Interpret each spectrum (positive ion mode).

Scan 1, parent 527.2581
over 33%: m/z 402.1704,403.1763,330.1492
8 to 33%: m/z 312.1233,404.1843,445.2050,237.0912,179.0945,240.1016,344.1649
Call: No confident formula. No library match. Retention time: 4.9 min.

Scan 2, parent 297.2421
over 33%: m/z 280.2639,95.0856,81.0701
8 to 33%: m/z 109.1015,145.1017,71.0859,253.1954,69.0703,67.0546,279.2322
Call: Neutral losses: H2O to 279.2322. Fragment formulas: 145.1017 C11H13+, 109.1015 C8H13+, 95.0856 C7H11+, 81.0701 C6H9+. Ion formula C18H33O3+; adduct and structure open. Retention time: 4.9 min.

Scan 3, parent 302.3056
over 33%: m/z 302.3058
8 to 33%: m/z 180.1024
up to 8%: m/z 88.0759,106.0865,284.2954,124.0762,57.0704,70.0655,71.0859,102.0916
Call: Neutral losses: H2O to 284.2954. Assigned ions: 284.2954 C18H38NO+, 71.0859 C5H11+, 57.0704 C4H9+. Ion formula C18H40NO2+; adduct and structure open. Class: Fatty Acyls. Retention time: 4.9 min.

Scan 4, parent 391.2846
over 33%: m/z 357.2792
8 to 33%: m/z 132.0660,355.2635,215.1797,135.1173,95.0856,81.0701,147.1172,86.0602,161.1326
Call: Neutral losses: 2 H2O to 355.2635. Main product ions: 355.2635 C24H35O2+, 215.1797 C16H23+. Ion formula C24H39O4+; adduct and structure open. Class: Steroids and steroid derivatives. May be an in-source fragment. Retention time: 4.9 min.

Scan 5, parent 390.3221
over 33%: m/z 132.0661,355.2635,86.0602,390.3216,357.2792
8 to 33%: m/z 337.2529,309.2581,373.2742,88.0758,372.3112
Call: Neutral losses: H2O to 372.3112. Main product ions: 372.3112 C21H42NO4+, 132.0661 C5H10NO3+, 88.0758 C4H10NO+, 86.0602 C4H8NO+. Likely formula C21H43NO5 ([M+H]+, ion C21H44NO5+). Retention time: 5.0 min.

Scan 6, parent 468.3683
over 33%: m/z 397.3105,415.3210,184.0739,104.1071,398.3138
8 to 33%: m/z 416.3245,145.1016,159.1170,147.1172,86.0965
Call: Fragments with one fitting formula: 159.1170 C12H15+, 147.1172 C11H15+, 145.1016 C11H13+, 104.1071 C5H14NO+, 86.0965 C5H12N+. Commonly read as 104.1071 (choline), though other structures fit. No confident formula. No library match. Retention time: 5.0 min.

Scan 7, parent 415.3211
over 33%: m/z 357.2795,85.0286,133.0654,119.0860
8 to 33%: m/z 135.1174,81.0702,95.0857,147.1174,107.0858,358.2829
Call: Ion formula C27H43O3+; adduct and structure open. Class: Steroids and steroid derivatives. This scan alone may not settle the call. Retention time: 5.0 min.

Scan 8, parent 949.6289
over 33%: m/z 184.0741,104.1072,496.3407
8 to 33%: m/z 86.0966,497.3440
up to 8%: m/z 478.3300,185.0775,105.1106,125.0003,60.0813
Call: Fragments with one fitting formula: 104.1072 C5H14NO+, 86.0966 C5H12N+. Commonly read as 104.1072 (choline), though other structures fit. No confident formula. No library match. Retention time: 5.1 min.

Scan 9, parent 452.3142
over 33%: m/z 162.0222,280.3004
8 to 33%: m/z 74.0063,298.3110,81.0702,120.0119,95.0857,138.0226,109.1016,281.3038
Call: Peaks explained: 298.3110 C19H40NO+, 280.3004 C19H38N+, 81.0702 C6H9+. Best ion formula, uncertain: C22H47NO6P+. Class: Glycerophospholipids. Retention time: 5.3 min.

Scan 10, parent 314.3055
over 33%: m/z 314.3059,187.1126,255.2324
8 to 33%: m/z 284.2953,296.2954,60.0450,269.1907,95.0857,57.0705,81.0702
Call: Neutral losses: H2O to 296.2954, CH2O to 284.2953, C3H9N to 255.2324. Fragment formulas: 284.2953 C18H38NO+, 255.2324 C16H31O2+. Ion formula C19H40NO2+; adduct and structure open. Retention time: 5.3 min.

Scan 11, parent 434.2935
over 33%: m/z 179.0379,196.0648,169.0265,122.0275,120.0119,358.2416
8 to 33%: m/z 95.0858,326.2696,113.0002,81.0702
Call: Fragments: 196.0648 C6H14NO4S+, 179.0379 C6H11O4S+, 122.0275 C3H8NO2S+, 120.0119 C3H6NO2S+. [M+H]+ of C22H43NO5S; a weak lead is CCCCCCCCCCCCCCCC(=O)NC(CSCC(O)CO)C(=O)O or something close to it. Class: Carboxylic acids and derivatives. Retention time: 5.3 min.
Chance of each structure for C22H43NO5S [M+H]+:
- CCCCCCCCCCCCCCCC(=O)NC(CSCC(O)CO)C(=O)O (55%)
- CCCCCCCCCCCCCCCC(=O)NC(CSC(CO)CO)C(=O)O (7%)
- something else (38%)

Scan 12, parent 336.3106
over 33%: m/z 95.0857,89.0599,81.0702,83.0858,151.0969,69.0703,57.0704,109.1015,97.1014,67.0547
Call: Main product ions: 151.0969 C6H15O4+, 95.0857 C7H11+, 83.0858 C6H11+, 81.0702 C6H9+. Likely formula C18H38O4 ([M+NH4]+, ion C18H42NO4+). Retention time: 5.5 min.

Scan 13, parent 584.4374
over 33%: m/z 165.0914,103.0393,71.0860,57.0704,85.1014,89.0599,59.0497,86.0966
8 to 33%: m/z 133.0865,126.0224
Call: Fragments: 165.0914 C10H13O2+, 103.0393 C4H7O3+, 71.0860 C5H11+, 57.0704 C4H9+. Best ion formula, uncertain: C29H62NO10+. Retention time: 5.5 min.

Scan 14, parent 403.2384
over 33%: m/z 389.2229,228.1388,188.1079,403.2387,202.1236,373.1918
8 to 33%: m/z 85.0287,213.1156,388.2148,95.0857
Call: Tentative formulas, best first: C26H31N2O2+ (score 0.83, explains 89%). The first would be C26H30N2O2 as [M+H]+. Assuming C26H31N2O2+: peaks explained: 389.2229 C25H29N2O2+, 228.1388 C15H18NO+, 202.1236 C13H16NO+, 188.1079 C12H14NO+. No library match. Retention time: 5.5 min.

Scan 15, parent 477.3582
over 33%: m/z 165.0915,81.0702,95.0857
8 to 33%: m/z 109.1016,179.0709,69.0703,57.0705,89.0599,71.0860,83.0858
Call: Fragments with one fitting formula: 109.1016 C8H13+, 95.0857 C7H11+, 81.0702 C6H9+, 69.0703 C5H9+, 57.0705 C4H9+. No confident formula. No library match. Retention time: 5.6 min.

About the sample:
Species: Mus musculus
MS platform: Q-Exactive
Study design: Fecal metabolomes of atherosclerosis-prone knockout mice on a high-fat diet were followed over time. Mice were exposed to intermittent hypoxia and hypercapnia (a model of sleep apnea) or room air to find gut metabolites predicting exposure.
This injection: material: feces
Project: assorted dataset
Tags: hypoxia atherosclerosis sleep apnea
MassIVE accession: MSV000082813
